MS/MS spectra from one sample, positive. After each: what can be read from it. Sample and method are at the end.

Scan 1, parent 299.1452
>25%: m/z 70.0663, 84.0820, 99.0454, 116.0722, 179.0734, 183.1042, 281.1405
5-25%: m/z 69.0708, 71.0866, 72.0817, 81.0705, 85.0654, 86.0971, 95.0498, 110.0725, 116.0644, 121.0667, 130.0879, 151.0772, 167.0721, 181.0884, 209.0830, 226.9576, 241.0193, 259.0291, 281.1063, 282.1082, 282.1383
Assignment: Small ions: 95.0498 C6H7O+, 86.0971 C5H12N+, 85.0654 C5H9O+, 84.0820 C5H10N+, 81.0705 C6H9+, 72.0817 C4H10N+, 71.0866 C5H11+, 70.0663 C4H8N+, 69.0708 C5H9+. Possible markers: 86.0971 (leucine or isoleucine immonium), 84.0820 (lysine or pipecolate immonium), 70.0663 (proline immonium). Eluted at 1.2 min.

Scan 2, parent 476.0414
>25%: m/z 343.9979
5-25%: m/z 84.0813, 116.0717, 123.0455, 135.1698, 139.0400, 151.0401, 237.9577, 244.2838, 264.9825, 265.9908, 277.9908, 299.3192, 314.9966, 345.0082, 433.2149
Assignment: Neutral losses: C5H8O4 to 343.9979. Small ions: 116.0717 C5H10NO2+, 84.0813 C5H10N+. Eluted at 1.1 min.

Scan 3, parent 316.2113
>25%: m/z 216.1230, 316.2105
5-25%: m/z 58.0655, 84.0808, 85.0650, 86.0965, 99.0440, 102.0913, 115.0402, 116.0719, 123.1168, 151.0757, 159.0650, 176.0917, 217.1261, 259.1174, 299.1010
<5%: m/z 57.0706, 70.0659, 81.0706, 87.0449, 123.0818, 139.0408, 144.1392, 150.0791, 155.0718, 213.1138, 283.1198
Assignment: Tentatively COC(=O)CCC(=O)OCCN1C(C)(C)CC(O)CC1(C)C (C16H29NO5, [M+H]+). Eluted at 1.1 min.
Assigned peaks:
- 316.2105: precursor
- 216.1230: C10H18NO4+
- 176.0917: C7H14NO4+
- 159.0650: C7H11O4+
- 151.0757: C9H11O2+
- 123.1168: C9H15+
- 115.0402: C5H7O3+
- 102.0913: C5H12NO+
- 99.0440: C5H7O2+
- 87.0449: C4H7O2+
- 86.0965: C5H12N+
- 85.0650: C5H9O+
- 84.0808: C5H10N+
- 81.0706: C6H9+
- 70.0659: C4H8N+
- 58.0655: C3H8N+
- 57.0706: C4H9+
Possible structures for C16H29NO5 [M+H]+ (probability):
- COC(=O)CCC(=O)OCCN1C(C)(C)CC(O)CC1(C)C, p=0.60
- C=C(CC(=O)OC)OOCCN1C(C)(C)CC(O)CC1(C)C, p=0.06
- COC(=O)CCC(=O)OCCN1C(C)(C)CCC(O)C1(C)C, p=0.03
- other, p=0.31

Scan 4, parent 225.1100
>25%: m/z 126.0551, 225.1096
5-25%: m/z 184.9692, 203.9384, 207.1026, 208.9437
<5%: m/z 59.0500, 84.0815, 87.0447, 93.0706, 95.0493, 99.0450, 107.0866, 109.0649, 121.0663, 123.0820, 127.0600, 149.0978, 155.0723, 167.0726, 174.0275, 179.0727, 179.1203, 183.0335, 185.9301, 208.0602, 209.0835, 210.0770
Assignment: Ion formula probably C10H18NaO4+. A better scan would help confirm this. Eluted at 1.2 min.

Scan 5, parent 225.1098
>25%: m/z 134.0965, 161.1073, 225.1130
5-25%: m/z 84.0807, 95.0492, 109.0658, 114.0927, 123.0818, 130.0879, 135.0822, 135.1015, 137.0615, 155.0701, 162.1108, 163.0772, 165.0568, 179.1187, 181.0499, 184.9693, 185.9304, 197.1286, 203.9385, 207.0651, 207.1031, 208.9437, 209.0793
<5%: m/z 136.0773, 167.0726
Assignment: Small ions: 134.0965 C9H12N+, 84.0807 C5H10N+. Possible markers: 84.0807 (lysine or pipecolate immonium). Eluted at 1.0 min.

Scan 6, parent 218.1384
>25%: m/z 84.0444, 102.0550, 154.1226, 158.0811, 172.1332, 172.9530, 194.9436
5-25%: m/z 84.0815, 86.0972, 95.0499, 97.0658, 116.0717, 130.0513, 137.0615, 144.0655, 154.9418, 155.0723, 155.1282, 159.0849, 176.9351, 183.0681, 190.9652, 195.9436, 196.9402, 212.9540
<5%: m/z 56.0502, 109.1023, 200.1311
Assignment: The ion is C10H20NO4+. A better scan would help confirm this. Eluted at 1.0 min.
Assigned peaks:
- 172.1332: C9H18NO2+ (CH2O2 lost)
- 158.0811: C7H12NO3+ (C3H8O lost)
- 154.1226: C9H16NO+ (CH2O2 + H2O lost)
- 144.0655: C6H10NO3+ (C4H10O lost)
- 116.0717: C5H10NO2+
- 109.1023: C8H13+
- 102.0550: C4H8NO2+
- 97.0658: C6H9O+
- 95.0499: C6H7O+
- 86.0972: C5H12N+
- 84.0815: C5H10N+
- 84.0444: C4H6NO+
- 56.0502: C3H6N+

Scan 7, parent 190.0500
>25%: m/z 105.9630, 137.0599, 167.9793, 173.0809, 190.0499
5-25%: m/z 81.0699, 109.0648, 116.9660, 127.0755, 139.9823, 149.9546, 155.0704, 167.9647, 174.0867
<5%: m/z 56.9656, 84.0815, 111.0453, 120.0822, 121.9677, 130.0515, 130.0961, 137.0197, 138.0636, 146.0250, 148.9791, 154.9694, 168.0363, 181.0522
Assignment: Ion formula probably C10H8NO3+. A better scan would help confirm this. Some main peaks are unassigned, so the spectrum may be mixed. Eluted at 1.0 min.

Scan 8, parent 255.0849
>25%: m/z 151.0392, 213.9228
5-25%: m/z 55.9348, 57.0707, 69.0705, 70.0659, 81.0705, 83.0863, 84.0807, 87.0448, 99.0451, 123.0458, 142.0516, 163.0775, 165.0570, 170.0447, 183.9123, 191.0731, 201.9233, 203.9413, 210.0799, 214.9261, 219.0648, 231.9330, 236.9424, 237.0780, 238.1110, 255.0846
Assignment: Neutral losses: 2 H2O to 219.0648. Small ions: 99.0451 C5H7O2+, 87.0448 C4H7O2+, 84.0807 C5H10N+, 83.0863 C6H11+, 81.0705 C6H9+, 70.0659 C4H8N+, 69.0705 C5H9+, 57.0707 C4H9+. Eluted at 1.2 min.

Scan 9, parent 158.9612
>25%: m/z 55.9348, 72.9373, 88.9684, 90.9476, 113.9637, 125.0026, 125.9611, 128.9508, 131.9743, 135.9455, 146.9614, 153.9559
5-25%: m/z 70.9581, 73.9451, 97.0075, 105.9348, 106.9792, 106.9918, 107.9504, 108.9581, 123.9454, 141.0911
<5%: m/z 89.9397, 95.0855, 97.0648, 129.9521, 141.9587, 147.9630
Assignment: Reads as inorganic or metal-containing ion. Eluted at 1.1 min.

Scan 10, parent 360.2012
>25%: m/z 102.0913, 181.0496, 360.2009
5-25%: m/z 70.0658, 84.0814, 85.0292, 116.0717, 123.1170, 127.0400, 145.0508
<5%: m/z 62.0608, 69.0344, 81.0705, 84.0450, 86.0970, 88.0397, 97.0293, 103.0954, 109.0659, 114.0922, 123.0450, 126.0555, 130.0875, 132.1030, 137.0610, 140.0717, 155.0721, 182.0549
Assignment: Ion formula probably C17H30NO7+. A better scan would help confirm this. Eluted at 0.9 min.
Assigned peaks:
- 360.2009: precursor
- 181.0496: C9H9O4+
- 127.0400: C6H7O3+
- 123.1170: C9H15+
- 116.0717: C5H10NO2+
- 102.0913: C5H12NO+
- 85.0292: C4H5O2+
- 84.0814: C5H10N+
- 70.0658: C4H8N+

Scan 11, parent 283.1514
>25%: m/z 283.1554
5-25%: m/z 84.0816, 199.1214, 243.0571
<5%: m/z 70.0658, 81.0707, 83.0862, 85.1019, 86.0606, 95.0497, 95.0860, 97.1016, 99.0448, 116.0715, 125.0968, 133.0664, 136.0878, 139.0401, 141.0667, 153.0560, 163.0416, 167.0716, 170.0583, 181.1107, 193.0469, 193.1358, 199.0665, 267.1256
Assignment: Small ions: 116.0715 C5H10NO2+, 99.0448 C5H7O2+, 97.1016 C7H13+, 95.0860 C7H11+, 86.0606 C4H8NO+, 85.1019 C6H13+, 84.0816 C5H10N+, 83.0862 C6H11+, 81.0707 C6H9+, 70.0658 C4H8N+. Possible markers: 84.0816 (lysine or pipecolate immonium), 70.0658 (proline immonium). Eluted at 1.2 min.

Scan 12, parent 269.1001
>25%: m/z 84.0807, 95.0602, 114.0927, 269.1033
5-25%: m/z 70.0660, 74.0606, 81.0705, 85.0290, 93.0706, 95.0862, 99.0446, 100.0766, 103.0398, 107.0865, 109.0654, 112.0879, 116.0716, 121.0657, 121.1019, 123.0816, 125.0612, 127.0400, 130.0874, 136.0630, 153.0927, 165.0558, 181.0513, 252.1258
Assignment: Small ions: 116.0716 C5H10NO2+, 109.0654 C7H9O+, 107.0865 C8H11+, 100.0766 C5H10NO+, 99.0446 C5H7O2+, 95.0862 C7H11+, 95.0602 C5H7N2+, 93.0706 C7H9+, 85.0290 C4H5O2+, 84.0807 C5H10N+, 81.0705 C6H9+, 74.0606 C3H8NO+, 70.0660 C4H8N+. Possible markers: 84.0807 (lysine or pipecolate immonium), 70.0660 (proline immonium). Eluted at 1.0 min.

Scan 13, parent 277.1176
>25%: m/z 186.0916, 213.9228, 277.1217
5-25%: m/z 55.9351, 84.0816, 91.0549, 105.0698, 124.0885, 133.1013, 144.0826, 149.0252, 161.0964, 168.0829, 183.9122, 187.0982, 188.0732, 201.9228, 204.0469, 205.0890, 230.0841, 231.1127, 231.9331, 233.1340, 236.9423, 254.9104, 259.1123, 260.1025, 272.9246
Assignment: Neutral losses: CH2O2 to 231.1127. Small ions: 133.1013 C10H13+, 105.0698 C8H9+, 91.0549 C7H7+, 84.0816 C5H10N+. Eluted at 1.1 min.

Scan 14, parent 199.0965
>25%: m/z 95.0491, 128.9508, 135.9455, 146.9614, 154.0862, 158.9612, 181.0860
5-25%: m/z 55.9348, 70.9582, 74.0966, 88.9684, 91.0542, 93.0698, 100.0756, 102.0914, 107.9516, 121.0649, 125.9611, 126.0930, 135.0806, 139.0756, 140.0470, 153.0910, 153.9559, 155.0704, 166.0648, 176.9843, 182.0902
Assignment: The ion is C10H15O4+. A better scan would help confirm this. Some main peaks are unassigned, so the spectrum may be mixed. Eluted at 1.1 min.

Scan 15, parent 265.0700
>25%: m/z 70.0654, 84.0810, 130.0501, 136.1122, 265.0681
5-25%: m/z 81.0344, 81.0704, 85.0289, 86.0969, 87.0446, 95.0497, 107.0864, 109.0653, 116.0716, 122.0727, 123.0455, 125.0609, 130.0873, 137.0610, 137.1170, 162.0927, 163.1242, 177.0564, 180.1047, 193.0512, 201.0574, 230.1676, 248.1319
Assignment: Small ions: 130.0873 C6H12NO2+, 130.0501 C5H8NO3+, 125.0609 C7H9O2+, 116.0716 C5H10NO2+, 109.0653 C7H9O+, 107.0864 C8H11+, 95.0497 C6H7O+, 87.0446 C4H7O2+, 86.0969 C5H12N+, 85.0289 C4H5O2+, 84.0810 C5H10N+, 81.0704 C6H9+, 81.0344 C5H5O+, 70.0654 C4H8N+. Possible markers: 84.0810 (lysine or pipecolate immonium), 70.0654 (proline immonium). Eluted at 0.9 min.

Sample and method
Species: Homo sapiens
Mass spectrometer: Q Exactive
Preparation in this study: C18 reversed-phase UHPLC on a Thermo Q Exactive, positive polarity LC-MS/MS acquisition.
Material: feces
Method: C18 RP-UHPLC, positive mode, Q Exactive
Data set: ONR HumanStudy
Tags: Sleep
Accession: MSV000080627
